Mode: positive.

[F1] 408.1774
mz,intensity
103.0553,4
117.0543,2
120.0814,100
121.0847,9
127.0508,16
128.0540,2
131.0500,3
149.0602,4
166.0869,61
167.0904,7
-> Likely formula C19H25N3O7 ([M+H]+, ion C19H26N3O7+). Confidence 0.77. Retention 0.6 min.
Peaks:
- 166.0869: C9H12NO2+
- 149.0602: C9H9O2+
- 127.0508: C5H7N2O2+
- 120.0814: C8H10N+

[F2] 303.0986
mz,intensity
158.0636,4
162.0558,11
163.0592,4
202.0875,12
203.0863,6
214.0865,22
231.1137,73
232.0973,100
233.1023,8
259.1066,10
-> Ranked ion formulas (unconfirmed): C15H15N2O5+ (68% of fragment height). Retention 0.6 min.

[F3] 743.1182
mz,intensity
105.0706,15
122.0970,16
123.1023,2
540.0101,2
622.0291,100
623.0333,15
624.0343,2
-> Fragments with one fitting formula: 122.0970 C8H12N+, 105.0706 C8H9+. Retention 0.6 min.

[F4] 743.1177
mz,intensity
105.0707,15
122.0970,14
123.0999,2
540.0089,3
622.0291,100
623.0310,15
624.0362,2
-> Fragments with one fitting formula: 122.0970 C8H12N+, 105.0707 C8H9+. Retention 0.7 min.

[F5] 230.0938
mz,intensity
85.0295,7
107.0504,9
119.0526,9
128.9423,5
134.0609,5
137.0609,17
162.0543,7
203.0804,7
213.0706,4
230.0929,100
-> Best ion formula, uncertain: C12H12N3O2+. This scan alone may not settle the call. Retention 0.7 min.

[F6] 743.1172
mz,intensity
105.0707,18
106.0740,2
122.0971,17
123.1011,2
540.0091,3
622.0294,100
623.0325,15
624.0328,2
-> Fragments with one fitting formula: 122.0971 C8H12N+, 105.0707 C8H9+. Retention 0.8 min.

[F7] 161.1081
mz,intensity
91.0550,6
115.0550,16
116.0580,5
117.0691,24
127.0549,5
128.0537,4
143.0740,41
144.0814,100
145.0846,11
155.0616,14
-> Likely Tryptamine, NCCc1c[nH]c2ccccc12 (C10H12N2, [M+H]+). Class: Indoles and derivatives. Confidence 0.83. Retention 1.1 min.
Peaks:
- 144.0814: C10H10N+ (loss of NH3)
- 143.0740: C10H9N+•
- 115.0550: C9H7+ (loss of CH6N2)
- 91.0550: C7H7+ (loss of C3H6N2)
Structure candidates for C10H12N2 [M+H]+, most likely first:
- Tryptamine, NCCc1c[nH]c2ccccc12 0.83
- not listed 0.17

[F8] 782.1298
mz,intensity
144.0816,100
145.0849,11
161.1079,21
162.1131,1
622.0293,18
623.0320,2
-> Fragments with one fitting formula: 161.1079 C10H13N2+, 144.0816 C10H10N+. Retention 1.1 min.

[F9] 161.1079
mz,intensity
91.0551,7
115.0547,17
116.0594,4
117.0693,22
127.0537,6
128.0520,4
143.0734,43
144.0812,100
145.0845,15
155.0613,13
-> Likely Tryptamine, NCCc1c[nH]c2ccccc12 (C10H12N2, [M+H]+). Class: Indoles and derivatives. Confidence 0.83. Retention 1.2 min.
Peaks:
- 144.0812: C10H10N+ (loss of NH3)
- 143.0734: C10H9N+•
- 115.0547: C9H7+ (loss of CH6N2)
- 91.0551: C7H7+ (loss of C3H6N2)
Structure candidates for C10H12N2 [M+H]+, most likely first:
- Tryptamine, NCCc1c[nH]c2ccccc12 0.83
- not listed 0.17

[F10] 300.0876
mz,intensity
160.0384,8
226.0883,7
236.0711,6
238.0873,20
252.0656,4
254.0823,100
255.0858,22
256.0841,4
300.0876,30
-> Best ion formula, uncertain: C16H14NO5+. Confidence 0.58. Retention 1.6 min.
Peaks:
- 300.0876: precursor
- 254.0823: C15H12NO3+ (loss of CH2O2)
- 238.0873: C15H12NO2+ (loss of CH2O3)
- 236.0711: C15H10NO2+ (loss of CH2O2 + H2O)
- 226.0883: C14H12NO2+ (loss of C2H2O3)

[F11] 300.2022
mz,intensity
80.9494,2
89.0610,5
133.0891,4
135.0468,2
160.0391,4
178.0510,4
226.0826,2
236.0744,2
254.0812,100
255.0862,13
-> Best ion formula, uncertain: C12H30NO7+. This spectrum alone may not be enough to confirm it. Some main peaks are unassigned, so the spectrum may be mixed. Retention 2.1 min.

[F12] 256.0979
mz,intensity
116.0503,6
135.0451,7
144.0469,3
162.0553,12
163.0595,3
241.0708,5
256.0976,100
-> Likely formula C15H13NO3 ([M+H]+, ion C15H14NO3+). Confidence 0.85. Retention 2.3 min.
Peaks:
- 256.0976: precursor
- 162.0553: C9H8NO2+ (loss of C6H6O)
- 135.0451: C8H7O2+
- 116.0503: C8H6N+
Structure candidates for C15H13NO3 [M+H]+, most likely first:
- Oc1ccc(C2=NCCc3cc(O)c(O)cc32)cc1 (in silico) 0.18
- 3-(4-hydroxyphenyl)-2-methyl-2H-1,4-benzoxazin-7-ol, CC1Oc2cc(O)ccc2N=C1c1ccc(O)cc1 0.04
- not listed 0.78

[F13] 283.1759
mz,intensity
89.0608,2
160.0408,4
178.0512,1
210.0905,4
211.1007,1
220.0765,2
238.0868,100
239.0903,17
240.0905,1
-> Ion formula C12H27O7+; adduct and structure open. This ion alone may not settle the call. Some main peaks are unassigned, so the spectrum may be mixed. Retention 2.3 min.

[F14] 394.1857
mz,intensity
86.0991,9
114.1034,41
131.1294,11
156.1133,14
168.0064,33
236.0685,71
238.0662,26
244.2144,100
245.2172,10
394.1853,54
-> Fragments with one fitting formula: 156.1133 C7H14N3O+, 131.1294 C5H15N4+. Retention 2.3 min.

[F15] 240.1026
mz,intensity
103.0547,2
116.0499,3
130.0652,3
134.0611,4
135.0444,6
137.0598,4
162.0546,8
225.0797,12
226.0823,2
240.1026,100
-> Tentatively 1-phenyl-3,4-dihydroisoquinoline-6,7-diol, Oc1cc2c(cc1O)C(c1ccccc1)=NCC2 (C15H13NO2, [M+H]+). Confidence 0.53. Retention 2.5 min.
Peaks:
- 240.1026: precursor
- 225.0797: C14H11NO2+•
- 137.0598: C8H9O2+
- 135.0444: C8H7O2+
- 134.0611: C8H8NO+
- 130.0652: C9H8N+
- 116.0499: C8H6N+
- 103.0547: C8H7+
Structure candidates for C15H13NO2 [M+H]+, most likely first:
- 1-phenyl-3,4-dihydroisoquinoline-6,7-diol, Oc1cc2c(cc1O)C(c1ccccc1)=NCC2 0.53
- 2-methyl-2-phenyl-1,4-benzoxazin-8-ol, CC1(c2ccccc2)C=Nc2cccc(O)c2O1 0.03
- not listed 0.44

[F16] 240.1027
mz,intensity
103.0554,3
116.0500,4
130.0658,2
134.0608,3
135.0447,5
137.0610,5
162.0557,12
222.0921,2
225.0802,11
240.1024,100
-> Tentatively 1-phenyl-3,4-dihydroisoquinoline-6,7-diol, Oc1cc2c(cc1O)C(c1ccccc1)=NCC2 (C15H13NO2, [M+H]+). Confidence 0.53. Retention 2.5 min.
Peaks:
- 240.1024: precursor
- 225.0802: C14H11NO2+•
- 222.0921: C15H12NO+ (loss of H2O)
- 162.0557: C9H8NO2+ (loss of C6H6)
- 137.0610: C8H9O2+
- 135.0447: C8H7O2+
- 134.0608: C8H8NO+
- 130.0658: C9H8N+
- 116.0500: C8H6N+
- 103.0554: C8H7+
Structure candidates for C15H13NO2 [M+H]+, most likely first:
- 1-phenyl-3,4-dihydroisoquinoline-6,7-diol, Oc1cc2c(cc1O)C(c1ccccc1)=NCC2 0.53
- 2-methyl-2-phenyl-1,4-benzoxazin-8-ol, CC1(c2ccccc2)C=Nc2cccc(O)c2O1 0.03
- not listed 0.44

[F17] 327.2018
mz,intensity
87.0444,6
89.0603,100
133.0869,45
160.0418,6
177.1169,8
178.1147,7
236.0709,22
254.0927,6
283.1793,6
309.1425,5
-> Tentatively heptaethylene glycol, OCCOCCOCCOCCOCCOCCOCCO (C14H30O8, [M+H]+). This ion alone may not settle the call. Confidence 0.56. Retention 2.6 min.
Peaks:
- 133.0869: C6H13O3+
- 89.0603: C4H9O2+
- 87.0444: C4H7O2+

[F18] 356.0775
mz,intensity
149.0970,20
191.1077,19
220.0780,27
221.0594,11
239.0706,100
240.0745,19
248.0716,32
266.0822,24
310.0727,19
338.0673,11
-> Precursor loses H2O to 338.0673, CH2O2 to 310.0727. Fragments with one fitting formula: 149.0970 C10H13O+. Retention 2.8 min.

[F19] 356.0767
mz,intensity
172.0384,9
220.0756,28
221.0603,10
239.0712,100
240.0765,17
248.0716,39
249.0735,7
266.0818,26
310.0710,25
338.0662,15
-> Precursor loses H2O to 338.0662, CH2O2 to 310.0710. Retention 2.8 min.

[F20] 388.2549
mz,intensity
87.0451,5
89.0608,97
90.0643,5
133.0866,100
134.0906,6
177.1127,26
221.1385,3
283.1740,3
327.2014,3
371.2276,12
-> Likely Octaethylene glycol, OCCOCCOCCOCCOCCOCCOCCOCCO (C16H34O9, [M+NH4]+). Class: Organooxygen compounds. Confidence 0.89. Retention 2.9 min.
Peaks:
- 371.2276: C16H35O9+ (loss of NH3)
- 177.1127: C8H17O4+ (piece *CCOCCOCCOCCO)
- 133.0866: C6H13O3+ (piece *CCOCCOCCO)
- 89.0608: C4H9O2+ (piece *CCOCCO)
- 87.0451: C4H7O2+
Structure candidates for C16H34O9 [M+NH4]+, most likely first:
- Octaethylene glycol, OCCOCCOCCOCCOCCOCCOCCOCCO 0.89
- not listed 0.11

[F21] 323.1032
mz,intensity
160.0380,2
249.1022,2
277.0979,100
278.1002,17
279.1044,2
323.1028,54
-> Likely formula C18H14N2O4 ([M+H]+, ion C18H15N2O4+). Confidence 0.75. Retention 3.0 min.
Peaks:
- 323.1028: precursor
- 277.0979: C17H13N2O2+ (loss of CH2O2)

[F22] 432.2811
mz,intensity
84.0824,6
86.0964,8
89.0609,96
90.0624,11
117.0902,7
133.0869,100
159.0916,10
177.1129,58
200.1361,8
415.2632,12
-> Likely Nonaethylene glycol, OCCOCCOCCOCCOCCOCCOCCOCCOCCO (C18H38O10, [M+NH4]+). Class: Organooxygen compounds. Confidence 0.84. Retention 3.0 min.
Peaks:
- 177.1129: C8H17O4+ (piece *CCOCCOCCOCCO)
- 133.0869: C6H13O3+ (piece *CCOCCOCCO)
- 89.0609: C4H9O2+ (piece *CCOCCO)
Structure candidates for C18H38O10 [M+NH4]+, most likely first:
- Nonaethylene glycol, OCCOCCOCCOCCOCCOCCOCCOCCOCCO 0.84
- not listed 0.16

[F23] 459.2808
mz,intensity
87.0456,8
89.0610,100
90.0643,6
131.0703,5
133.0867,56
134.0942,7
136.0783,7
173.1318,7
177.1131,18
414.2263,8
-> Likely decaethylene glycol, OCCOCCOCCOCCOCCOCCOCCOCCOCCOCCO (C20H42O11, [M+H]+). Class: Organooxygen compounds. Confidence 0.88. Retention 3.2 min.
Peaks:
- 177.1131: C8H17O4+ (piece *CCOCCOCCOCCO)
- 133.0867: C6H13O3+ (piece *CCOCCOCCO)
- 131.0703: C6H11O3+
- 89.0610: C4H9O2+ (piece *CCOCCO)
Structure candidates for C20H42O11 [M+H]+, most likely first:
- decaethylene glycol, OCCOCCOCCOCCOCCOCCOCCOCCOCCOCCO 0.88
- not listed 0.12

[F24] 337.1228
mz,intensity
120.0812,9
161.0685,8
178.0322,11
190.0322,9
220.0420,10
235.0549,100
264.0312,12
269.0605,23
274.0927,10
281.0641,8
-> Precursor loses C5H8 to 269.0605. Fragments with one fitting formula: 120.0812 C8H10N+. Retention 3.2 min.

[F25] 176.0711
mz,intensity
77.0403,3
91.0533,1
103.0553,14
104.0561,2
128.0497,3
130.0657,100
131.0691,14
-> Likely Indole-3-acetic acid, O=C(O)Cc1c[nH]c2ccccc12 (C10H9NO2, [M+H]+). Class: Indoles and derivatives. Confidence 0.71. Retention 3.4 min.
Peaks:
- 130.0657: C9H8N+ indolylmethyl (quinolinium)
- 103.0553: C8H7+ (loss of C2H3NO2)
Structure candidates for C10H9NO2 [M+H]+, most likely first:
- Indole-3-acetic acid, O=C(O)Cc1c[nH]c2ccccc12 0.71
- not listed 0.29

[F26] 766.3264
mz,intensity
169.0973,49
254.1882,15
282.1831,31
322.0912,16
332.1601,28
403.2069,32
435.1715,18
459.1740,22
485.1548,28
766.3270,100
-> Unassigned. Retention 3.5 min.

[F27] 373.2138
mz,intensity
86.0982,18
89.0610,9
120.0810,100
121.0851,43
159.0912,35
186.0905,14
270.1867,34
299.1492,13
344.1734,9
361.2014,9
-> Fragments with one fitting formula: 120.0810 C8H10N+, 89.0610 C4H9O2+. Retention 3.6 min.

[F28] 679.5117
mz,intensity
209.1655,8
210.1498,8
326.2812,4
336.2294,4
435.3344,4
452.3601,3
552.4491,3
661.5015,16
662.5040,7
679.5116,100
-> Tentatively O=C1CCCCC(=O)NCCCCCCNC(=O)CCCCC(=O)NCCCCCCNC(=O)CCCCC(=O)NCCCCCCN1 (C36H66N6O6, [M+H]+). Confidence 0.60. Retention 3.8 min.
Peaks:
- 679.5116: precursor
- 661.5015: C36H65N6O5+ (loss of H2O)
- 552.4491: C30H58N5O4+
- 452.3601: C24H46N5O3+
- 435.3344: C24H43N4O3+
- 336.2294: C18H30N3O3+
- 326.2812: C18H36N3O2+
- 210.1498: C12H20NO2+
- 209.1655: C12H21N2O+
Structure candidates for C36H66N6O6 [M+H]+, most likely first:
- O=C1CCCCC(=O)NCCCCCCNC(=O)CCCCC(=O)NCCCCCCNC(=O)CCCCC(=O)NCCCCCCN1 0.60
- not listed 0.40

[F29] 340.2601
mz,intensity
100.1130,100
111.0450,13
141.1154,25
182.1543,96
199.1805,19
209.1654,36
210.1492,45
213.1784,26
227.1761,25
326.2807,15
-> Best ion formula, uncertain: C18H34N3O3+. Confidence 0.61. Retention 3.8 min.
Peaks:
- 227.1761: C12H23N2O2+
- 210.1492: C12H20NO2+
- 209.1654: C12H21N2O+
- 199.1805: C11H23N2O+
- 182.1543: C11H20NO+
- 111.0450: C6H7O2+
- 100.1130: C6H14N+
Structure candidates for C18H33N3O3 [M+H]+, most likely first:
- O=C1CCCCCNC(=O)CCCCC(=O)NCCCCCCN1 (in silico) 0.23
- not listed 0.77

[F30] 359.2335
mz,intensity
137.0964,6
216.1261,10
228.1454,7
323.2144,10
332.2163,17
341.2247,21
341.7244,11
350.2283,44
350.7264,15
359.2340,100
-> Precursor loses H2O to 341.2247, 2 H2O to 323.2144. Retention 3.8 min.

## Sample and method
Source given for the study: fish gut microbiome
MS platform: maXis
Sample: material: gut microbiome culture with seaweed; method: maXis LC-MS/MS
Data set: Seaweed Digestion Cultures
Tags: fish, seaweed, metabolomics
